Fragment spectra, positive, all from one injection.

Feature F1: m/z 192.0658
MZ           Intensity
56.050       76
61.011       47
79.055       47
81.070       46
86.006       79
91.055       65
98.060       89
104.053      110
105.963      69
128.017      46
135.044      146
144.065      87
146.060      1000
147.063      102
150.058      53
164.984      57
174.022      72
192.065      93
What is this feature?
Tentatively 5-hydroxyindole-3-acetic acid, O=C(O)Cc1c[nH]c2ccc(O)cc12 (C10H9NO3, [M+H]+). RT = 1.3 min.
Annotated peaks: 56.050 C3H6N+ (loss of C7H4O3); 79.055 C6H7+ (loss of C4H3NO3); 91.055 C7H7+ (loss of C3H3NO3); 135.044 C8H7O2+ (loss of C2H3NO); 146.060 C9H8NO+ (loss of CH2O2); 192.065 C10H10NO3+ precursor
Possible structures for C10H9NO3 [M+H]+ (probability): 5-hydroxyindole-3-acetic acid, O=C(O)Cc1c[nH]c2ccc(O)cc12 0.51; not listed 0.49

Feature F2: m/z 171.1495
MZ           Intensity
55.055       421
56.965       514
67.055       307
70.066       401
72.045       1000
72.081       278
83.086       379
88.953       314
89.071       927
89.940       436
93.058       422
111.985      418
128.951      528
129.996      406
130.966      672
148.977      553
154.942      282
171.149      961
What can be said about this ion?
C9H19N2O+; most likely C9H18N2O as [M+H]+. No structure assigned. RT = 1.3 min

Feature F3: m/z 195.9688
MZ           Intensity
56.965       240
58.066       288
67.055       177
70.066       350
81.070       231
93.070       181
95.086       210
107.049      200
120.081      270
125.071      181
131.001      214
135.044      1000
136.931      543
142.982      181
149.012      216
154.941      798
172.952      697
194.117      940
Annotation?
No formula scored well. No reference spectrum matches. RT = 1.3 min

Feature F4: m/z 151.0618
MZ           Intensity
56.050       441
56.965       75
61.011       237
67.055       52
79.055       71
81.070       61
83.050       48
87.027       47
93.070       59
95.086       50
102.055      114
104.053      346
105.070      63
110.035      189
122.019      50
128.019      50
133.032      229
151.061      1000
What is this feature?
Composition C6H7N4O+; not identified further. RT = 1.4 min

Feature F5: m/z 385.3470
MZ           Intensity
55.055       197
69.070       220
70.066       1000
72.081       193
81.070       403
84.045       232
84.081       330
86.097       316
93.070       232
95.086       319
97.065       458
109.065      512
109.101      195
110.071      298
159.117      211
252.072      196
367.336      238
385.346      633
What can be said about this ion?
Small ions: 159.117 C12H15+, 110.071 C5H8N3+, 109.101 C8H13+, 109.065 C7H9O+, 97.065 C6H9O+, 95.086 C7H11+, 93.070 C7H9+, 86.097 C5H12N+, 84.081 C5H10N+, 84.045 C4H6NO+, 81.070 C6H9+, 72.081 C4H10N+, 70.066 C4H8N+, 69.070 C5H9+, 55.055 C4H7+. Commonly read as 110.071 (histidine immonium), 86.097 (leucine or isoleucine immonium), 84.081 (lysine or pipecolate immonium), though other structures fit. No formula scored well. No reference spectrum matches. RT = 1.4 min

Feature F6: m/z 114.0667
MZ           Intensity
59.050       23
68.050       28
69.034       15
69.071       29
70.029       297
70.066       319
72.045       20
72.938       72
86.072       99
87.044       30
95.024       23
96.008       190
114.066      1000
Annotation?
Ion formula probably C4H8N3O+. RT = 1.4 min

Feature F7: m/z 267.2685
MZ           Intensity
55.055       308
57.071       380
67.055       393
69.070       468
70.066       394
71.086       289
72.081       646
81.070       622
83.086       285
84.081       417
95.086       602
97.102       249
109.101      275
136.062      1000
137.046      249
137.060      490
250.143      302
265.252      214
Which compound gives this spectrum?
Small ions: 109.101 C8H13+, 97.102 C7H13+, 95.086 C7H11+, 83.086 C6H11+, 81.070 C6H9+, 71.086 C5H11+, 69.070 C5H9+, 67.055 C5H7+, 57.071 C4H9+, 55.055 C4H7+. No formula scored well. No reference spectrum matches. RT = 1.4 min

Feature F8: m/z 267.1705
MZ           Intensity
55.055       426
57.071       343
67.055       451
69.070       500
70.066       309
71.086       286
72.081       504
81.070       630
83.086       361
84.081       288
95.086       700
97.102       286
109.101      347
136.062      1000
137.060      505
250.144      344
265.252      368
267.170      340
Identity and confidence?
C14H23N2O3+; most likely C14H22N2O3 as [M+H]+. No structure assigned. This scan alone may not settle the call. RT = 1.4 min.
Annotated peaks: 55.055 C4H7+; 57.071 C4H9+; 67.055 C5H7+; 69.070 C5H9+ (loss of C9H14N2O3); 70.066 C4H8N+ (loss of C10H15NO3); 71.086 C5H11+ (loss of C9H12N2O3); 72.081 C4H10N+ (loss of C10H13NO3); 81.070 C6H9+ (loss of C8H14N2O3); 83.086 C6H11+ (loss of C8H12N2O3); 84.081 C5H10N+ (loss of C9H13NO3); 95.086 C7H11+ (loss of C7H12N2O3); 97.102 C7H13+ (loss of C7H10N2O3); 109.101 C8H13+ (loss of C6H10N2O3); 137.060 C8H9O2+ (loss of C6H14N2O); 250.144 C14H20NO3+ (loss of NH3); 267.170 C14H23N2O3+ precursor
Possible structures for C14H22N2O3 [M+H]+ (probability): COc1cc(CCC(=O)NCCCCN)ccc1O 0.31; not listed 0.69

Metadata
Organism or sample type: Mus musculus
Acquired on: Q Exactive Plus
This injection: material: large intestine tissue; time: 10 days of treatment; treatment: benznidazole; health: acute Chagas disease (T. cruzi infected); intestine segment position: C
Study: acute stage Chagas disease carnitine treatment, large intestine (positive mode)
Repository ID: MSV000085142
